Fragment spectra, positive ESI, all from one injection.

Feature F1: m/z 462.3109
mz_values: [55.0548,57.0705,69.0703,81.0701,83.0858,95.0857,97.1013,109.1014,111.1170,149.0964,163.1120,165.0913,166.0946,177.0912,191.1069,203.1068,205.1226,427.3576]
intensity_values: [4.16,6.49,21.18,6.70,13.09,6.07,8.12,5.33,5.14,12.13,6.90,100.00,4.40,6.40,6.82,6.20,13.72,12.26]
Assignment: Low-mass fragments fit 163.1120 C11H15O+, 149.0964 C10H13O+, 111.1170 C8H15+, 109.1014 C8H13+, 97.1013 C7H13+, 95.0857 C7H11+, 83.0858 C6H11+, 81.0701 C6H9+, 69.0703 C5H9+, 57.0705 C4H9+. No confident formula. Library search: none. Eluted at 399 s.

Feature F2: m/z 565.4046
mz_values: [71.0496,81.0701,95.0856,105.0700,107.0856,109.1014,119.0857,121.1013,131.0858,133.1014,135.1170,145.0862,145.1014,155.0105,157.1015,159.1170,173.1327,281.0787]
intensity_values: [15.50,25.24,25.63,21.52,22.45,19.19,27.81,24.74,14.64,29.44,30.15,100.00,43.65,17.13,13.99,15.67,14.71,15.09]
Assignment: Ion formula C40H53O2+; adduct and structure open. This scan alone may not settle the call. Eluted at 401 s.
Peak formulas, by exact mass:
71.0496 C4H7O+
81.0701 C6H9+
95.0856 C7H11+
105.0700 C8H9+
107.0856 C8H11+
109.1014 C8H13+
119.0857 C9H11+
131.0858 C10H11+
133.1014 C10H13+
135.1170 C10H15+
145.1014 C11H13+
157.1015 C12H13+
159.1170 C12H15+
173.1327 C13H17+

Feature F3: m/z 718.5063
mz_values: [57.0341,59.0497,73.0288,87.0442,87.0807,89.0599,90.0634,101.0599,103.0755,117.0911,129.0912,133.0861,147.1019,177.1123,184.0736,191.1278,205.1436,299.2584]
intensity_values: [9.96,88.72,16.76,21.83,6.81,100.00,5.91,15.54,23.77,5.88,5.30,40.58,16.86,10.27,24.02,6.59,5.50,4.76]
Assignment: Low-mass fragments fit 147.1019 C7H15O3+, 133.0861 C6H13O3+, 129.0912 C7H13O2+, 117.0911 C6H13O2+, 103.0755 C5H11O2+, 101.0599 C5H9O2+, 89.0599 C4H9O2+, 87.0807 C5H11O+, 87.0442 C4H7O2+, 73.0288 C3H5O2+, 59.0497 C3H7O+, 57.0341 C3H5O+. Possible markers: 133.0861 (polyethylene glycol unit), 89.0599 (polyethylene glycol unit). No confident formula. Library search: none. Eluted at 404 s.

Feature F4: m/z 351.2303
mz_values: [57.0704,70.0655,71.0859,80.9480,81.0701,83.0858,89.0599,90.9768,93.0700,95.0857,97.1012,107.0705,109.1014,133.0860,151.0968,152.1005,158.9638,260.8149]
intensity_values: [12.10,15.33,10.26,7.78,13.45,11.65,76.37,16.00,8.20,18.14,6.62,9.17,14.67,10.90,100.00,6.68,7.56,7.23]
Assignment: Low-mass fragments fit 151.0968 C6H15O4+, 133.0860 C6H13O3+, 109.1014 C8H13+, 107.0705 C4H11O3+, 97.1012 C7H13+, 95.0857 C7H11+, 93.0700 C7H9+, 89.0599 C4H9O2+, 83.0858 C6H11+, 81.0701 C6H9+, 71.0859 C5H11+, 70.0655 C4H8N+, 57.0704 C4H9+. Possible markers: 89.0599 (polyethylene glycol unit), 70.0655 (proline immonium). No confident formula. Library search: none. Eluted at 406 s.

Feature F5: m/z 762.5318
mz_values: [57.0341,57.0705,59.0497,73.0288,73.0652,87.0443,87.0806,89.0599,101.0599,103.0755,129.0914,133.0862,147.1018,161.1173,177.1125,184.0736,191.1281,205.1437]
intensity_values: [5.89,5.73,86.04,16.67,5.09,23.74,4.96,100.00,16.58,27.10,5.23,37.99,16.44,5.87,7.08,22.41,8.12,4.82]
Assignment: Low-mass fragments fit 161.1173 C8H17O3+, 147.1018 C7H15O3+, 133.0862 C6H13O3+, 129.0914 C7H13O2+, 103.0755 C5H11O2+, 101.0599 C5H9O2+, 89.0599 C4H9O2+, 87.0443 C4H7O2+, 73.0652 C4H9O+, 73.0288 C3H5O2+, 59.0497 C3H7O+, 57.0705 C4H9+, 57.0341 C3H5O+. Possible markers: 133.0862 (polyethylene glycol unit), 89.0599 (polyethylene glycol unit). No confident formula. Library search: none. Eluted at 406 s.

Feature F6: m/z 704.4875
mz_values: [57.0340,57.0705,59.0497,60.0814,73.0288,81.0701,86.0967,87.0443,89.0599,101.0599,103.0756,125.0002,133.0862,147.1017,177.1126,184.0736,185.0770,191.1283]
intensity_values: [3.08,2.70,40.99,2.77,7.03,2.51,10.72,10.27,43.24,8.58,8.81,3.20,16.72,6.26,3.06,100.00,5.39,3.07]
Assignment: Ranked ion formulas (unconfirmed): C37H71NO9P+ 0.76. If right, neutral C37H70NO9P, [M+H]+. If C37H71NO9P+: assigned ions: 184.0736 C5H15NO4P+, 147.1017 C7H15O3+, 103.0756 C5H11O2+, 101.0599 C5H9O2+, 87.0443 C4H7O2+, 86.0967 C5H12N+, 73.0288 C3H5O2+, 59.0497 C3H7O+. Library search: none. Eluted at 408 s.

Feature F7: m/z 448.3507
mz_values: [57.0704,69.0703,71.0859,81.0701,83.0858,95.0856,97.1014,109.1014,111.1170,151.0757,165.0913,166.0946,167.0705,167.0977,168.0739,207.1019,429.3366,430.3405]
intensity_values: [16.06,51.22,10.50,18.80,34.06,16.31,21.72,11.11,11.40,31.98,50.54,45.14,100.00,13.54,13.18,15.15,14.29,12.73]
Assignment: Ion formula probably C28H47O4+. The selected precursor is its M+1 isotope peak. Eluted at 408 s.

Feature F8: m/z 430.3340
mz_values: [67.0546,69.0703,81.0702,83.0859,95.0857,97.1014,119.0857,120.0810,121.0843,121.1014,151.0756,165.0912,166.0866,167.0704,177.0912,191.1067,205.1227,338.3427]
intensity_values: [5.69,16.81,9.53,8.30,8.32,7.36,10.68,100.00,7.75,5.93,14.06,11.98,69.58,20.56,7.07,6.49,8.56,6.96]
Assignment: Ion formula probably C27H44NO3+. This scan alone may not settle the call. Eluted at 410 s.
Peak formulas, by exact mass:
67.0546 C5H7+
69.0703 C5H9+
81.0702 C6H9+
83.0859 C6H11+
95.0857 C7H11+
97.1014 C7H13+
119.0857 C9H11+
120.0810 C8H10N+
151.0756 C9H11O2+
165.0912 C10H13O2+
166.0866 C9H12NO2+
167.0704 C9H11O3+
177.0912 C11H13O2+
191.1067 C12H15O2+
205.1227 C13H17O2+

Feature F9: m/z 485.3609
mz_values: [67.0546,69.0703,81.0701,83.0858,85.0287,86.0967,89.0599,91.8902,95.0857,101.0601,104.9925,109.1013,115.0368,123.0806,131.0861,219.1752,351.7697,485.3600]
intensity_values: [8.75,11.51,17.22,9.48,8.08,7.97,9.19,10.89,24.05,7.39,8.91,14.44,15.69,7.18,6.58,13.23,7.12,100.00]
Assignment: Low-mass fragments fit 131.0861 C10H11+, 123.0806 C8H11O+, 109.1013 C8H13+, 101.0601 C5H9O2+, 95.0857 C7H11+, 89.0599 C4H9O2+, 86.0967 C5H12N+, 85.0287 C4H5O2+, 83.0858 C6H11+, 81.0701 C6H9+, 69.0703 C5H9+, 67.0546 C5H7+. Possible markers: 89.0599 (polyethylene glycol unit), 86.0967 (leucine or isoleucine immonium). No confident formula. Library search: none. Eluted at 411 s.

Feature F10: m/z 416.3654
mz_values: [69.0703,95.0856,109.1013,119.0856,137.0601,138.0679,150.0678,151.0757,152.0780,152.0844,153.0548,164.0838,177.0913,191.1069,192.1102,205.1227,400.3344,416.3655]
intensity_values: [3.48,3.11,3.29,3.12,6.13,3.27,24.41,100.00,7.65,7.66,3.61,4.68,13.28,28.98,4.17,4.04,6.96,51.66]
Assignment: Low-mass fragments fit 151.0757 C9H11O2+, 137.0601 C8H9O2+. No confident formula. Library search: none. Eluted at 412 s.

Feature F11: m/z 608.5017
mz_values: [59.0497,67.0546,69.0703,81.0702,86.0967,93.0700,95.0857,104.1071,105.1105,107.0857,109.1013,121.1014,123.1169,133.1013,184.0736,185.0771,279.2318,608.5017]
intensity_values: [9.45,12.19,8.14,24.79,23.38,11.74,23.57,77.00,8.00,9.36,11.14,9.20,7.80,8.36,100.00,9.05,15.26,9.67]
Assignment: Low-mass fragments fit 133.1013 C10H13+, 123.1169 C9H15+, 109.1013 C8H13+, 107.0857 C8H11+, 104.1071 C5H14NO+, 95.0857 C7H11+, 93.0700 C7H9+, 86.0967 C5H12N+, 81.0702 C6H9+, 69.0703 C5H9+, 67.0546 C5H7+, 59.0497 C3H7O+. Possible markers: 104.1071 (choline). Ranked ion formulas (unconfirmed): C33H71NO6P+ 0.32. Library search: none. Eluted at 415 s.

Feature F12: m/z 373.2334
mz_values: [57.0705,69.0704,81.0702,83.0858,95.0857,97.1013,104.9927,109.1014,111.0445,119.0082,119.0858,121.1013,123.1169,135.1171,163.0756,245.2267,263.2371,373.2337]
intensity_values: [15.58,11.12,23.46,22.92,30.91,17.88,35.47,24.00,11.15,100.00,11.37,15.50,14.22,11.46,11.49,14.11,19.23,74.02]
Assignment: Low-mass fragments fit 135.1171 C10H15+, 123.1169 C9H15+, 119.0858 C9H11+, 111.0445 C6H7O2+, 109.1014 C8H13+, 97.1013 C7H13+, 95.0857 C7H11+, 83.0858 C6H11+, 81.0702 C6H9+, 69.0704 C5H9+, 57.0705 C4H9+. No confident formula. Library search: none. Eluted at 416 s.

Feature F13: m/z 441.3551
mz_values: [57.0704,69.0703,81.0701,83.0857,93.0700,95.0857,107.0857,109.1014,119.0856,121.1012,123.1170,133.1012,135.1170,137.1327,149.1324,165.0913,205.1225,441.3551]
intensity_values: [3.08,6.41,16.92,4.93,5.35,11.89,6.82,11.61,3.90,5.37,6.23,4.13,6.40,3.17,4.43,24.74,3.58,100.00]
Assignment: Ion C24H50NaO5+, likely [M+Na]+ of C24H50O5; structure open. This ion alone may not settle the call. Eluted at 419 s.
Peak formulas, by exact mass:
57.0704 C4H9+
69.0703 C5H9+
81.0701 C6H9+
83.0857 C6H11+
93.0700 C7H9+
95.0857 C7H11+
107.0857 C8H11+
109.1014 C8H13+
119.0856 C9H11+
123.1170 C9H15+
133.1012 C10H13+
135.1170 C10H15+
137.1327 C10H17+
149.1324 C11H17+
441.3551 C24H50NaO5+ (precursor)

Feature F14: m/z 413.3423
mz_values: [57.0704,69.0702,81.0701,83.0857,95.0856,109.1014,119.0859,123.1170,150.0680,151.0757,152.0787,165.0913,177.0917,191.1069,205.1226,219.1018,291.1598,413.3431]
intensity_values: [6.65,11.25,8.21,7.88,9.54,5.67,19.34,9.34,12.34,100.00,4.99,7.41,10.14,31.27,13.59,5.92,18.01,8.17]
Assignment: [M+H]+ of C28H44O2; a weak lead is CC(C)=CCCC(C)CCCC(C)=CCCC1(C)CCc2cc(O)c(C)c(C)c2O1 or something close to it. Likely class: Prenol lipids. Eluted at 420 s.
Peak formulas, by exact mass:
57.0704 C4H9+
69.0702 C5H9+
81.0701 C6H9+
83.0857 C6H11+
95.0856 C7H11+
109.1014 C8H13+
119.0859 C9H11+
123.1170 C9H15+
150.0680 C9H10O2+•
151.0757 C9H11O2+
165.0913 C10H13O2+
177.0917 C11H13O2+
191.1069 C12H15O2+
205.1226 C13H17O2+
413.3431 C28H45O2+ (precursor)
Ranked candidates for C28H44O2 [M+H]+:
CC(C)=CCCC(C)CCCC(C)=CCCC1(C)CCc2cc(O)c(C)c(C)c2O1 33%
CC(=CCCC1(C)CCc2c(C)c(O)cc(C)c2O1)CCC=C(C)CCCC(C)C 19%
none of these 48%

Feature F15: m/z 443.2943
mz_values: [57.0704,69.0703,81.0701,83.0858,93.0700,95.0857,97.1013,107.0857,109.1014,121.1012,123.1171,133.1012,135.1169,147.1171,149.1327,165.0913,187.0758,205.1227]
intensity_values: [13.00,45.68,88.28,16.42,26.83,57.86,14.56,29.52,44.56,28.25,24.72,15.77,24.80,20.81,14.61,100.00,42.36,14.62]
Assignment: Ion formula probably C31H39O2+. Likely class: Prenol lipids. Eluted at 422 s.
Peak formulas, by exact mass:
57.0704 C4H9+
69.0703 C5H9+
81.0701 C6H9+
83.0858 C6H11+
93.0700 C7H9+
95.0857 C7H11+
97.1013 C7H13+
107.0857 C8H11+
109.1014 C8H13+
123.1171 C9H15+
133.1012 C10H13+
135.1169 C10H15+
147.1171 C11H15+
149.1327 C11H17+
165.0913 C10H13O2+
187.0758 C12H11O2+
205.1227 C13H17O2+
Ranked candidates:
CC(=CCCC(C)=CCC1=C(C)C(=O)c2ccccc2C1=O)CCC=C(C)CCC1OC1(C)C as [M+H-H2O]+ 8%
omega-hydroxymenaquinone-4, CC(=CCCC(C)=CCCC(C)=CCCC(C)=CCC1=C(C)C(=O)c2ccccc2C1=O)CO as [M+H-H2O]+ 8%
CC(C)=CCCC(C)=CCCC(C)=CC=CC(C)=CCC1=C(C)C(=O)c2ccccc2C1=O as [M+H]+ (in silico) 6%
none of these 78%

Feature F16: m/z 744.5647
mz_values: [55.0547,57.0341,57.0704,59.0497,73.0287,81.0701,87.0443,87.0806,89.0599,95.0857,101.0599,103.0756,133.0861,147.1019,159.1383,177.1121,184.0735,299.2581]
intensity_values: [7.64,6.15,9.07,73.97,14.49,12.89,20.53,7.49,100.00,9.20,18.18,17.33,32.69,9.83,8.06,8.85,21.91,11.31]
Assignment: Low-mass fragments fit 159.1383 C9H19O2+, 147.1019 C7H15O3+, 133.0861 C6H13O3+, 103.0756 C5H11O2+, 101.0599 C5H9O2+, 95.0857 C7H11+, 89.0599 C4H9O2+, 87.0806 C5H11O+, 87.0443 C4H7O2+, 81.0701 C6H9+, 73.0287 C3H5O2+, 59.0497 C3H7O+, 57.0704 C4H9+, 57.0341 C3H5O+, 55.0547 C4H7+. Possible markers: 133.0861 (polyethylene glycol unit), 89.0599 (polyethylene glycol unit). Ranked ion formulas (unconfirmed): C41H78NO10+ 0.29. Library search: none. Eluted at 427 s.

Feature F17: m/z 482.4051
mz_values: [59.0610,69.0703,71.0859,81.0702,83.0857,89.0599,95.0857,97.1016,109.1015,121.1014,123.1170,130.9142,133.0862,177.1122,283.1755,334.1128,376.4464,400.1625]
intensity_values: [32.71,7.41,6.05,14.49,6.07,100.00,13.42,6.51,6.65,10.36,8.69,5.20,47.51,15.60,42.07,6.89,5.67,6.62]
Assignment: Ion C25H56NO7+, likely [M+NH4]+ of C25H52O7; structure open. Eluted at 427 s.
Peak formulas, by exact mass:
69.0703 C5H9+
71.0859 C5H11+
81.0702 C6H9+
83.0857 C6H11+
95.0857 C7H11+
97.1016 C7H13+
109.1015 C8H13+
123.1170 C9H15+
283.1755 C12H27O7+
Ranked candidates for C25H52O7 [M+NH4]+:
CCCCCCCCCCCCCOCCOCCOCCOCCOCCOCCO 13%
CCCCCCCCCCCC(C)OCCOCCOCCOCCOCCOCCO (in silico) 7%
none of these 80%

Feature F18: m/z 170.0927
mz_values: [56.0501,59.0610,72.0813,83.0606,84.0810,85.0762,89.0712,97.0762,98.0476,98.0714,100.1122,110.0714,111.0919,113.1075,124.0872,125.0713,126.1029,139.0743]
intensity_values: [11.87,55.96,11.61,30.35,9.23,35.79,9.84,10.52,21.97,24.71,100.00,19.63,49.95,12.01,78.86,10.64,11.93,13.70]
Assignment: Ion C7H12N3O2+, likely [M+H]+ of C7H11N3O2; structure open. Eluted at 427 s.
Peak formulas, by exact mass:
56.0501 C3H6N+
59.0610 C2H7N2+
72.0813 C4H10N+ loss of C3H2N2O2
83.0606 C4H7N2+ loss of C3H5NO2
84.0810 C5H10N+ loss of C2H2N2O2
85.0762 C4H9N2+ loss of C3H3NO2
89.0712 C3H9N2O+ loss of C4H3NO
97.0762 C5H9N2+ loss of C2H3NO2
98.0714 C4H8N3+ loss of C3H4O2
110.0714 C5H8N3+ loss of C2H4O2
111.0919 C6H11N2+ loss of CHNO2
124.0872 C6H10N3+ loss of CH2O2
125.0713 C6H9N2O+ loss of CH3NO
126.1029 C6H12N3+ loss of CO2
139.0743 C6H9N3O+•
Ranked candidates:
1-Methyl-L-histidine, Cn1cnc(CC(N)C(=O)O)c1 as [M+H]+ 6%
3-methylhistidine, C[n+]1c[nH]cc1CC(N)C(=O)O as [M+H]+ 6%
2-(1H-imidazol-5-ylmethylamino)propanoic acid, CC(NCc1cnc[nH]1)C(=O)O as [M+H]+ 4%
none of these 84%

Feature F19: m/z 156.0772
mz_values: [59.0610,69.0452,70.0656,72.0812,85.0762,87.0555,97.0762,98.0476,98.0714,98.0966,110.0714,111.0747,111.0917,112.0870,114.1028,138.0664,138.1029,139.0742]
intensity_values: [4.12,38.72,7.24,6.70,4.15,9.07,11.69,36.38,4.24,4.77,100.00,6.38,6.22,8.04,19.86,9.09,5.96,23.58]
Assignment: [M+H]+ of C6H9N3O2, probably histidine, NC(Cc1c[nH]cn1)C(=O)O. Eluted at 430 s.
Peak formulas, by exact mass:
59.0610 C2H7N2+ loss of C4H3NO2
69.0452 C3H5N2+ loss of C3H5NO2
70.0656 C4H8N+ loss of C2H2N2O2
72.0812 C4H10N+ loss of C2N2O2
85.0762 C4H9N2+ loss of C2HNO2
87.0555 C3H7N2O+ loss of C3H3NO
97.0762 C5H9N2+ loss of CHNO2
98.0714 C4H8N3+ loss of C2H2O2
110.0714 C5H8N3+ histidine immonium
112.0870 C5H10N3+ loss of CO2
138.0664 C6H8N3O+ loss of H2O
139.0742 C6H9N3O+•
Ranked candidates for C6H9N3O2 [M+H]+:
histidine, NC(Cc1c[nH]cn1)C(=O)O 77%
none of these 23%

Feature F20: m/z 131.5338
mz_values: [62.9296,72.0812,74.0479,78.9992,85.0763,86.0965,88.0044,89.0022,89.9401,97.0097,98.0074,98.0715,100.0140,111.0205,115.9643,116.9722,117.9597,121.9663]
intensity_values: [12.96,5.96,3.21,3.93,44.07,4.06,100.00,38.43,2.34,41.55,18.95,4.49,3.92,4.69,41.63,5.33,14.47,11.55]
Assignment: No confident formula. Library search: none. Eluted at 440 s.

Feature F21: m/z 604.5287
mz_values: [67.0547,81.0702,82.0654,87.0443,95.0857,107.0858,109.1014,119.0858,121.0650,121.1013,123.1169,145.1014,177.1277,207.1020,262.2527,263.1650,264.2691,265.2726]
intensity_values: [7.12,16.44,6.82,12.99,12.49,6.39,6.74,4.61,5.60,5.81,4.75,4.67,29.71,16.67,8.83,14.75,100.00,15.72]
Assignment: Ion formula probably C38H70NO4+. Eluted at 447 s.
Peak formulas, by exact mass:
67.0547 C5H7+
81.0702 C6H9+
82.0654 C5H8N+
87.0443 C4H7O2+
95.0857 C7H11+
107.0858 C8H11+
109.1014 C8H13+
119.0858 C9H11+
121.0650 C8H9O+
123.1169 C9H15+
145.1014 C11H13+
177.1277 C12H17O+
207.1020 C12H15O3+
262.2527 C18H32N+
263.1650 C16H23O3+
264.2691 C18H34N+

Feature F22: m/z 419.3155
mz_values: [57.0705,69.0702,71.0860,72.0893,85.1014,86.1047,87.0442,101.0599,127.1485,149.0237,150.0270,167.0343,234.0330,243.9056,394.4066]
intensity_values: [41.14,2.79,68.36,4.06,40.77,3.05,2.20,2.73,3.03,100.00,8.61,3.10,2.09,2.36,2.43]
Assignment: Ranked ion formulas (unconfirmed): C26H43O4+ 0.73. If C26H43O4+: fragment formulas: 149.0237 C8H5O3+, 85.1014 C6H13+, 71.0860 C5H11+, 57.0705 C4H9+. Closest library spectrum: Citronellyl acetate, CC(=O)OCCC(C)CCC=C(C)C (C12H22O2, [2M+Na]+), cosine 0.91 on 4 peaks; too weak to name it. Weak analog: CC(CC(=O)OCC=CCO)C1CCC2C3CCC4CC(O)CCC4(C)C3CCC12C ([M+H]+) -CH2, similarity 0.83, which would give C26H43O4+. Eluted at 448 s.

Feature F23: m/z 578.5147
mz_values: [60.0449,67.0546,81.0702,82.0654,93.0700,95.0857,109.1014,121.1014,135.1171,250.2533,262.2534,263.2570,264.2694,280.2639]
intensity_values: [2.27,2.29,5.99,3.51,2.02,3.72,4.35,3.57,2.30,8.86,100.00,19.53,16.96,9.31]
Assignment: Ion C36H68NO4+, likely [M+H]+ of C36H67NO4; structure open. Eluted at 449 s.
Peak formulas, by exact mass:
81.0702 C6H9+
109.1014 C8H13+
250.2533 C17H32N+
262.2534 C18H32N+
264.2694 C18H34N+
280.2639 C18H34NO+

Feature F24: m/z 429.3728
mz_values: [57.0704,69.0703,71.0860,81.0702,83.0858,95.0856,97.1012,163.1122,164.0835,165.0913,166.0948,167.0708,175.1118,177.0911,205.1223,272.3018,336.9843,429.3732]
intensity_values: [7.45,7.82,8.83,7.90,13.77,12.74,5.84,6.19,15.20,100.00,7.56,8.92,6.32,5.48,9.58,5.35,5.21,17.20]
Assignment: Ion C29H49O2+, likely [M+H]+ of C29H48O2; structure open. Eluted at 450 s.
Peak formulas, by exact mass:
57.0704 C4H9+
69.0703 C5H9+
71.0860 C5H11+
81.0702 C6H9+
83.0858 C6H11+
95.0856 C7H11+
97.1012 C7H13+
163.1122 C11H15O+
164.0835 C10H12O2+•
165.0913 C10H13O2+
175.1118 C12H15O+
177.0911 C11H13O2+
205.1223 C13H17O2+
429.3732 C29H49O2+ (precursor)
Ranked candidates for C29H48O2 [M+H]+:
Cc1c(C)c2c(c(C)c1O)CCC(C)(C=CCC(C)CCCC(C)CCCC(C)C)O2 30%
none of these 70%

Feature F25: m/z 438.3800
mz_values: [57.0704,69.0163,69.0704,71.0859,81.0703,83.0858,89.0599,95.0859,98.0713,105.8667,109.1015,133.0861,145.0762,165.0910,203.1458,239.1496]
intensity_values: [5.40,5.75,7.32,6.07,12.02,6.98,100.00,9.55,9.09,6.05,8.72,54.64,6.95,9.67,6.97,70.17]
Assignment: Ion C23H52NO6+, likely [M+NH4]+ of C23H48O6; structure open. Likely class: Organooxygen compounds. Eluted at 451 s.
Peak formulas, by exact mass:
57.0704 C4H9+
69.0704 C5H9+
71.0859 C5H11+
81.0703 C6H9+
83.0858 C6H11+
95.0859 C7H11+
109.1015 C8H13+
165.0910 C10H13O2+
239.1496 C10H23O6+
Ranked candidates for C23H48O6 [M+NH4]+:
2-[2-[2-[2-(2-tridecoxyethoxy)ethoxy]ethoxy]ethoxy]ethanol, CCCCCCCCCCCCCOCCOCCOCCOCCOCCO 13%
CCCCCCCCCCCC(C)OCCOCCOCCOCCOCCO (in silico) 8%
CCCCCCCC(CCCCC)OCCOCCOCCOCCOCCO 3%
none of these 76%

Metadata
Species: Mus musculus
MS platform: Q Exactive
Run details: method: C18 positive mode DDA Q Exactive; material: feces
Study: Maternal Infant Mouse Antibiotics
